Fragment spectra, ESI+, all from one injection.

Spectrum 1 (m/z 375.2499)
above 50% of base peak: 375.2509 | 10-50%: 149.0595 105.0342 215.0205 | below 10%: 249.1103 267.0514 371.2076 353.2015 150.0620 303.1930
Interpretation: Best ion formula, uncertain: C21H36NaO4+. This ion alone may not settle the call. (p = 0.69). RT 7.2 min.
Peaks:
- 105.0342: C7H5O+
- 149.0595: C9H9O2+
- 249.1103: C12H18NaO4+
- 375.2509: precursor

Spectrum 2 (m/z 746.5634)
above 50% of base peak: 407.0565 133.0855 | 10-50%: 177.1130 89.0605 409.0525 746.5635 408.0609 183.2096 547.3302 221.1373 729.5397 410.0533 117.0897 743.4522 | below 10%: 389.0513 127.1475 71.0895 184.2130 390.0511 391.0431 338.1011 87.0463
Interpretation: Best ion formula, uncertain: C37H80NO13+. (p = 0.66). RT 7.5 min.
Ranked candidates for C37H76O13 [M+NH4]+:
- CCCCCCCCCCCCCOCCOCCOCCOCCOCCOCCOCCOCCOCCOCCOCCOCCO 40%
- none of these 60%
Peaks:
- 89.0605: C4H9O2+
- 117.0897: C6H13O2+
- 127.1475: C9H19+
- 133.0855: C6H13O3+
- 177.1130: C8H17O4+
- 183.2096: C13H27+
- 221.1373: C10H21O5+
- 547.3302: C24H51O13+
- 729.5397: C37H77O13+ loss of NH3
- 746.5635: precursor

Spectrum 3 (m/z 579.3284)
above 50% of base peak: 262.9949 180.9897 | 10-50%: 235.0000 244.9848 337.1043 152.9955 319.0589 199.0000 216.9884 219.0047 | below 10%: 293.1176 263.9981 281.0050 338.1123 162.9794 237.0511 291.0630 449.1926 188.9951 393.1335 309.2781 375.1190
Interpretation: Best ion formula, uncertain: C28H52O10P+. (p = 0.67). RT 8.3 min.
Peaks:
- 152.9955: C3H6O5P+
- 162.9794: C4H4O5P+
- 180.9897: C4H6O6P+
- 188.9951: C6H6O5P+
- 199.0000: C4H8O7P+
- 216.9884: C7H6O6P+
- 219.0047: C7H8O6P+
- 235.0000: C7H8O7P+
- 237.0511: C8H14O6P+
- 244.9848: C8H6O7P+
- 281.0050: C8H10O9P+
- 309.2781: C20H37O2+
- 337.1043: C13H22O8P+
- 393.1335: C16H26O9P+
- 449.1926: C20H34O9P+

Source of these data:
Organism or sample type: Homo sapiens
Acquired on: maXis
Preparation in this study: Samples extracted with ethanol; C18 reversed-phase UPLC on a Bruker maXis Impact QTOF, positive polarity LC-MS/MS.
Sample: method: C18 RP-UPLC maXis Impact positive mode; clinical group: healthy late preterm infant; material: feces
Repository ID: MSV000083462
